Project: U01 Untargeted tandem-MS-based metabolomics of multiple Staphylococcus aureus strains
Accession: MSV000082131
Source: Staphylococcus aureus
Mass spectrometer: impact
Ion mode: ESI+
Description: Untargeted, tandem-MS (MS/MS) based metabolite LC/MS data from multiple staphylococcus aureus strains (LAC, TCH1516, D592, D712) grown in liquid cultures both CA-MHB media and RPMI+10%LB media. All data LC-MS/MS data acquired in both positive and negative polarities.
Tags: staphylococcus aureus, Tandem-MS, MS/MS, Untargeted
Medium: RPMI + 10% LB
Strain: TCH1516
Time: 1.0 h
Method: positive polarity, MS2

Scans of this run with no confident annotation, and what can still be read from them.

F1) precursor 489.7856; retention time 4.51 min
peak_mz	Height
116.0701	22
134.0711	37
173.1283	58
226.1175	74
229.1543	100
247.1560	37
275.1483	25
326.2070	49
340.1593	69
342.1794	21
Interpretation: Fragments with one fitting formula: 116.0701 C5H10NO2+. No formula scored well. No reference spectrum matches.

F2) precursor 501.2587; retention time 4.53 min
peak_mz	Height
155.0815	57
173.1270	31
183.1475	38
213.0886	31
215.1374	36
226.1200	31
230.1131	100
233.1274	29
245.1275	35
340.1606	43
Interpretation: Candidate ion formulas, none certain: C27H37N2O7+ (100% of fragment height). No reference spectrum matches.

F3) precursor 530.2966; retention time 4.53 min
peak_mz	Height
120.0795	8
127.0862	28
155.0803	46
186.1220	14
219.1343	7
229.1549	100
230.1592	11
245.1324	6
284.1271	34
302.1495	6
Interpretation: [M+H]+ of C27H39N5O6; a weak lead is CCC(C)C(NC(=O)C1CCCN1C(=O)C(Cc1ccccc1)NC(=O)C1CCCN1C(=O)CN)C(=O)O or something close to it. Estimated probability 0.52.
Candidates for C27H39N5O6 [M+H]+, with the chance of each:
- CCC(C)C(NC(=O)C1CCCN1C(=O)C(Cc1ccccc1)NC(=O)C1CCCN1C(=O)CN)C(=O)O 29%
- CC(C)CC(NC(=O)C1CCCN1C(=O)C(Cc1ccccc1)NC(=O)C1CCCN1C(=O)CN)C(=O)O 17%
- none of these 54%
Assigned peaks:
- 302.1495: C16H20N3O3+
- 284.1271: C17H18NO3+
- 245.1324: C19H17+
- 229.1549: C11H21N2O3+
- 219.1343: C9H19N2O4+
- 186.1220: C8H16N3O2+
- 155.0803: C7H11N2O2+
- 127.0862: C6H11N2O+
- 120.0795: C8H10N+
